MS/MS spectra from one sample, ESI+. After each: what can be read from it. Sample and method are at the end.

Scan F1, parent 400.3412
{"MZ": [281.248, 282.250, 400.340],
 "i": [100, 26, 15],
 "annotation": ["C18H33O2+", "", "C23H46NO4+ (precursor)"]}
Annotation: C23H46NO4+; most likely C23H46NO4 as [M]+. No structure assigned. Estimated probability 0.96. Observed at 441 s.
Ranked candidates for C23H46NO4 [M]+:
CCCCCCC=CCCCCCCCC(=O)OCC[N+](C)(CCO)CCO, p=0.25
2-[(3S)-3-acetyloxyhexadecanoyl]oxyethyl-trimethylazanium, CCCCCCCCCCCCCC(CC(=O)OCC[N+](C)(C)C)OC(C)=O, p=0.09
other, p=0.66

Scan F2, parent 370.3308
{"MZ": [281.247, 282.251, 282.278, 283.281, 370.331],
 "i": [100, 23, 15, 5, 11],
 "annotation": ["C18H33O2+ loss of C4H11NO", "", "C18H36NO+ loss of C4H8O2", "", "C22H44NO3+ (precursor)"]}
Annotation: C22H44NO3+; most likely C22H44NO3 as [M]+. No structure assigned. Estimated probability 0.81. Observed at 449 s.
Ranked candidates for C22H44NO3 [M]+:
CCCCCCC=CCCCCCCCC(=O)OCC[N+](C)(C)CCO (in silico), p=0.19
other, p=0.81

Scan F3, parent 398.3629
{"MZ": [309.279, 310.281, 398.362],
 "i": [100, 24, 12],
 "annotation": ["C20H37O2+ loss of C4H11NO", "", "C24H48NO3+ (precursor)"]}
Annotation: Tentatively CCCCCCCCC=CCCCCCCCC(=O)OCC[N+](C)(C)CCO or a related isomer (C24H48NO3, [M]+). Estimated probability 0.58. Observed at 490 s.
Ranked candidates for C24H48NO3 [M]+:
CCCCCCCCC=CCCCCCCCC(=O)OCC[N+](C)(C)CCO, p=0.58
other, p=0.42

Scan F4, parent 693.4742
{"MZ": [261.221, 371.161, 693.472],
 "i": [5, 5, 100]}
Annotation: The ion is C34H70NaO12+. This ion alone may not settle the call. Observed at 514 s.

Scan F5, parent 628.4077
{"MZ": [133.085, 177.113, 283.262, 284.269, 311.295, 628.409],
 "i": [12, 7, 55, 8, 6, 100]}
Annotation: Ranked ion formulas (unconfirmed): C33H58NO10+ (100% of fragment height). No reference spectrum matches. Observed at 599 s.

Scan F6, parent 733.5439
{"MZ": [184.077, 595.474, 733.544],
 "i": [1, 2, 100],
 "annotation": ["C12H10NO+", "", "C39H78N2O8P+ (precursor)"]}
Annotation: Ion formula probably C39H78N2O8P+. Estimated probability 0.51. Observed at 677 s.

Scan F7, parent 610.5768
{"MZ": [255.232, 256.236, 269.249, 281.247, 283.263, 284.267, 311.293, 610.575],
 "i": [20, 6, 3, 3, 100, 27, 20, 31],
 "annotation": ["C16H31O2+", "", "", "", "C18H35O2+", "", "C20H39O2+", "C38H76NO4+ (precursor)"]}
Annotation: Ion formula probably C38H76NO4+. Estimated probability 0.82. Observed at 722 s.
Ranked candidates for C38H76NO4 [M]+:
bis(2-hexadecanoyloxyethyl)-dimethylazanium, CCCCCCCCCCCCCCCC(=O)OCC[N+](C)(C)CCOC(=O)CCCCCCCCCCCCCCC, p=0.36
other, p=0.64

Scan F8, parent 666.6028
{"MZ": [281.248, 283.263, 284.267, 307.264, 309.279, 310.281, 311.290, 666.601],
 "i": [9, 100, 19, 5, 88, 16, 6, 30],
 "annotation": ["C18H33O2+", "C18H35O2+", "", "C20H35O2+", "C20H37O2+", "", "", "C41H80NO5+ (precursor)"]}
Annotation: C41H80NO5+; most likely C41H80NO5 as [M]+. No structure assigned. Estimated probability 0.88. Observed at 723 s.
Ranked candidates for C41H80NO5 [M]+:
CCCCCCCCC=CCCCCCCCC(=O)OCC[N+](C)(CCO)CCOC(=O)CCCCCCCCCCCCCCC (in silico), p=0.20
other, p=0.80

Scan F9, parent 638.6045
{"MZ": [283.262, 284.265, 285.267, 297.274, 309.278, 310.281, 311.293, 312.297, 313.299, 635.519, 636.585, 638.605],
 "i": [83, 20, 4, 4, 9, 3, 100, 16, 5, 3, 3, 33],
 "annotation": ["C18H35O2+", "", "", "", "C20H37O2+", "", "C20H39O2+", "", "", "", "", "C40H80NO4+ (precursor)"]}
Annotation: Ion formula probably C40H80NO4+. Estimated probability 0.85. Observed at 792 s.

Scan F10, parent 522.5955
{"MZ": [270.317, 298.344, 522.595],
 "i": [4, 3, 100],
 "annotation": ["C18H40N+", "C20H44N+", "C36H76N+ (precursor)"]}
Annotation: The ion is C36H76N+. Estimated probability 1.00. Observed at 809 s.

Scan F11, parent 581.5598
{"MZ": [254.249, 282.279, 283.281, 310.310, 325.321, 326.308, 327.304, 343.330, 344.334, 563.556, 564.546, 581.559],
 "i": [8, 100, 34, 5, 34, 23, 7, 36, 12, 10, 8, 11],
 "annotation": ["C16H32NO+", "C18H36NO+", "", "C20H40NO+", "C20H41N2O+", "C20H40NO2+", "", "C20H43N2O2+", "", "C36H71N2O2+ loss of H2O", "", "C36H73N2O3+ (precursor)"]}
Annotation: Tentatively CCCCCCCCCCCCCCCC(=O)NCCN(CCO)C(=O)CCCCCCCCCCCCCCC or a related isomer (C36H72N2O3, [M+H]+). Likely class: Fatty Acyls. Estimated probability 0.58. Observed at 941 s.
Ranked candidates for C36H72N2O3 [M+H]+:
CCCCCCCCCCCCCCCC(=O)NCCN(CCO)C(=O)CCCCCCCCCCCCCCC, p=0.58
other, p=0.42

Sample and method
Organism listed for the study: Homo sapiens
Acquired on: maXis
Sample: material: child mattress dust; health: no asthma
Title: Mattress Dust
Accession: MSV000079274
